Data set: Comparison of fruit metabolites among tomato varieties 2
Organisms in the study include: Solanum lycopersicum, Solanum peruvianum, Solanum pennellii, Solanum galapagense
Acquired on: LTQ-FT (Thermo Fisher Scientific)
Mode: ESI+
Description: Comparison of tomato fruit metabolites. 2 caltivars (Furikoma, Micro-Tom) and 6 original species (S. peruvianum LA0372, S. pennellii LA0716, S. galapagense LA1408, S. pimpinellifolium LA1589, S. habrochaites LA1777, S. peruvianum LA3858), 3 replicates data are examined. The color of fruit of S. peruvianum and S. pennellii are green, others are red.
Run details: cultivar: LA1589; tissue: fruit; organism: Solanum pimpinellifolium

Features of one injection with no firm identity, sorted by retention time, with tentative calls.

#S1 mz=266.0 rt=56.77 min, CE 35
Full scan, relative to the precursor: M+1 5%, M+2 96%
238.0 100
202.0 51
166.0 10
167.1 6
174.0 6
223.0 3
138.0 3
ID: Reads as inorganic or metal-containing ion. A better scan would help confirm this.

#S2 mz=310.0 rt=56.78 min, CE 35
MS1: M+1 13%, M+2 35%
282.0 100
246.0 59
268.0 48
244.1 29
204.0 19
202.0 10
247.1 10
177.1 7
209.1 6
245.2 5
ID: Reads as inorganic or metal-containing ion. A better scan would help confirm this.

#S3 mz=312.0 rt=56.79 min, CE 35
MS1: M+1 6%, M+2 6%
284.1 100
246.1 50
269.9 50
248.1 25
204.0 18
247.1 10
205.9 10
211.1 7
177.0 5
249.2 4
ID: Reads as inorganic or metal-containing ion. A better scan would help confirm this.

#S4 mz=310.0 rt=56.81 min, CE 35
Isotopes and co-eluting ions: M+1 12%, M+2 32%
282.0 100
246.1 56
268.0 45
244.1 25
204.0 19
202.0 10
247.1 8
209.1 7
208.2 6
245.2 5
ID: Reads as inorganic or metal-containing ion. A better scan would help confirm this.

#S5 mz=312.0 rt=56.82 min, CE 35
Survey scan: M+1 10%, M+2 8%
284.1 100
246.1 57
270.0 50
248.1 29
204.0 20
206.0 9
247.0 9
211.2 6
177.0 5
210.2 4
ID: Reads as metal adduct ion. A better scan would help confirm this.

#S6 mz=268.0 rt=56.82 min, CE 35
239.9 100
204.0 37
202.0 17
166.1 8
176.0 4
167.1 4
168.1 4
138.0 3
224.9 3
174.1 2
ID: Reads as inorganic or metal-containing ion. A better scan would help confirm this.

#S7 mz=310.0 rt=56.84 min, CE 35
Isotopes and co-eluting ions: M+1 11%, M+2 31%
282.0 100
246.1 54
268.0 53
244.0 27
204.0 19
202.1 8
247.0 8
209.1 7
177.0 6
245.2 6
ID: Reads as inorganic or metal-containing ion. A better scan would help confirm this.

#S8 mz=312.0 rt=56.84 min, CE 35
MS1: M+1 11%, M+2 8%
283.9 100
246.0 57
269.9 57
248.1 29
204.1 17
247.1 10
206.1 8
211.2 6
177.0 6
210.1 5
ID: Reads as inorganic or metal-containing ion. A better scan would help confirm this.

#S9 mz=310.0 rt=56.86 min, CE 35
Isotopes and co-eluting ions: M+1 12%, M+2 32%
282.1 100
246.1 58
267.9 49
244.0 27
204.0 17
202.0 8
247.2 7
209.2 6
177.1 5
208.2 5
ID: Reads as inorganic or metal-containing ion. A better scan would help confirm this.

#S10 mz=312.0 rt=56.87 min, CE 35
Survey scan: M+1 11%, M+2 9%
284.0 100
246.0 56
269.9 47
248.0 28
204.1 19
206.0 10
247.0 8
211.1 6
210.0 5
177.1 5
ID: Reads as inorganic or metal-containing ion. A better scan would help confirm this.

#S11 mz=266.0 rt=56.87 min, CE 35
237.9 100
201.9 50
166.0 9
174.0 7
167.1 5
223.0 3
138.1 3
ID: Reads as inorganic or metal-containing ion.

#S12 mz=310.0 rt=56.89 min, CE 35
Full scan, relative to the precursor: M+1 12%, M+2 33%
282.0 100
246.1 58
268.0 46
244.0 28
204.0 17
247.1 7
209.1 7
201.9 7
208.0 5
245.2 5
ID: Reads as inorganic or metal-containing ion. A better scan would help confirm this.

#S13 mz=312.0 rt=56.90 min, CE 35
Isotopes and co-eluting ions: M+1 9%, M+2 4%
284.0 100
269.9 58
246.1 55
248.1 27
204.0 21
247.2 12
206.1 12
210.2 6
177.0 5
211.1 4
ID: Reads as metal adduct ion. A better scan would help confirm this.

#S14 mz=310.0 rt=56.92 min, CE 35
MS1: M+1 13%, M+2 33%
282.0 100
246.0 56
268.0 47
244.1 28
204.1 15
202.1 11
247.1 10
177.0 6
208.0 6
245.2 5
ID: Reads as inorganic or metal-containing ion. A better scan would help confirm this.

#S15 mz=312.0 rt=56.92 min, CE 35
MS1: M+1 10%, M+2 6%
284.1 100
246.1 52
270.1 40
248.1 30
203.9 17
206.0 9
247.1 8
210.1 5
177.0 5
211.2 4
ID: Reads as metal adduct ion. A better scan would help confirm this.

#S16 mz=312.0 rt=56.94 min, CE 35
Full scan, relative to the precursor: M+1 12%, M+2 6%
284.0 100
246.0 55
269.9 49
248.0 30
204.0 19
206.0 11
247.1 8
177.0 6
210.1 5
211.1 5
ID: Reads as inorganic or metal-containing ion. A better scan would help confirm this.

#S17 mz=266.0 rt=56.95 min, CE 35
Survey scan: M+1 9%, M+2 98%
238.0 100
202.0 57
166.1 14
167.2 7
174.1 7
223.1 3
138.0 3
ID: Reads as inorganic or metal-containing ion. A better scan would help confirm this.

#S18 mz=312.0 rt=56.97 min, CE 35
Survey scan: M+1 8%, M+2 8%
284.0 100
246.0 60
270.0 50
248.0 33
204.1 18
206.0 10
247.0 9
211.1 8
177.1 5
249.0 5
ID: Reads as metal adduct ion. A better scan would help confirm this.

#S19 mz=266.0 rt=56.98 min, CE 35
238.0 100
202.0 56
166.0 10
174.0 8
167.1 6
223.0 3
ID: Reads as inorganic or metal-containing ion. A better scan would help confirm this.

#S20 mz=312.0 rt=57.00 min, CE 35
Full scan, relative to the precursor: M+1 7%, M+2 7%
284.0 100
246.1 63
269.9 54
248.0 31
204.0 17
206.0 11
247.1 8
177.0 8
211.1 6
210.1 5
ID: Reads as inorganic or metal-containing ion. A better scan would help confirm this.
